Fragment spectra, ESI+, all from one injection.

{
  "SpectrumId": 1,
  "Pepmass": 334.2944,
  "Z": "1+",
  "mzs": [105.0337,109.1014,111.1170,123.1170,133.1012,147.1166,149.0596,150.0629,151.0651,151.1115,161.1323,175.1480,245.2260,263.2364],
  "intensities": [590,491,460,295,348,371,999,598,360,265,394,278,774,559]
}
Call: By mass alone: 133.1012 C10H13+, 123.1170 C9H15+, 111.1170 C8H15+, 109.1014 C8H13+. Elutes at 4.9 min.

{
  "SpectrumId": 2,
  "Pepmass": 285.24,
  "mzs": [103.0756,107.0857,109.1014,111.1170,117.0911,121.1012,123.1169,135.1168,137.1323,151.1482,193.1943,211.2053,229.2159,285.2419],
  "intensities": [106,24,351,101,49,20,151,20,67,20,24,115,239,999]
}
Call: Unassigned. Elutes at 4.9 min.

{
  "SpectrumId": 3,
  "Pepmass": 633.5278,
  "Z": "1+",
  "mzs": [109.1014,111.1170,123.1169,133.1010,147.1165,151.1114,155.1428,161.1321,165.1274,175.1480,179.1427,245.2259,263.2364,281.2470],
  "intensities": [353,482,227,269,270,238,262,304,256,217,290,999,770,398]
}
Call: By mass alone: 165.1274 C11H17O+, 161.1321 C12H17+, 147.1165 C11H15+, 133.1010 C10H13+, 123.1169 C9H15+, 111.1170 C8H15+, 109.1014 C8H13+. Elutes at 5.0 min.

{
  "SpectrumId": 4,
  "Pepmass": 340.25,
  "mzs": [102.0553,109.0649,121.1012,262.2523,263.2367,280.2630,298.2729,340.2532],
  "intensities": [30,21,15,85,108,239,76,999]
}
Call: By mass alone: 121.1012 C9H13+, 109.0649 C7H9O+, 102.0553 C4H8NO2+. Elutes at 5.0 min.

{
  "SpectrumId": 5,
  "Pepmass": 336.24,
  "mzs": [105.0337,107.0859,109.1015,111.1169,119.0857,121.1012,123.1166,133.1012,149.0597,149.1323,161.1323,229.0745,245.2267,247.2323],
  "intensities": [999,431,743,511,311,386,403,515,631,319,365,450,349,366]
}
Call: By mass alone: 161.1323 C12H17+, 149.1323 C11H17+, 133.1012 C10H13+, 123.1166 C9H15+, 121.1012 C9H13+, 119.0857 C9H11+, 111.1169 C8H15+, 109.1015 C8H13+, 107.0859 C8H11+. Elutes at 5.0 min.

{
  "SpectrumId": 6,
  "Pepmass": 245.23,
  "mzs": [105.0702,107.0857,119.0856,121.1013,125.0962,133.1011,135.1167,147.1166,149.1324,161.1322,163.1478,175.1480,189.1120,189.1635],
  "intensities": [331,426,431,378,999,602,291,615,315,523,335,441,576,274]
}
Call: Unknown. Elutes at 5.0 min.

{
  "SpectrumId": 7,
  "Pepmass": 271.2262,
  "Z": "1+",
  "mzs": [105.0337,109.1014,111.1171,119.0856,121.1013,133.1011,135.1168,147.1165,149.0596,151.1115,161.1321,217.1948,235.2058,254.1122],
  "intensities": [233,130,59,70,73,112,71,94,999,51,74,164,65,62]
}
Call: By mass alone: 111.1171 C8H15+, 109.1014 C8H13+. Elutes at 5.0 min.

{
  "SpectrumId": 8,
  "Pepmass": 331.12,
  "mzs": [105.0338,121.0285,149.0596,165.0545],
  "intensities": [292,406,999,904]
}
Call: Unknown. Elutes at 5.0 min.

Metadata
Listed for the study as a whole: Homo sapiens, Felis catus
Instrument: qExactive
Study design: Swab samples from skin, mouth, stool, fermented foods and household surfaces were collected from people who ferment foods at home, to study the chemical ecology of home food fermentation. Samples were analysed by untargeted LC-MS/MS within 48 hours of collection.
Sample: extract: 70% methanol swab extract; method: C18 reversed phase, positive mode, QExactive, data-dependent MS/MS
Data set: Fermentation Festival Samples GNPS
Keywords: Fermentation
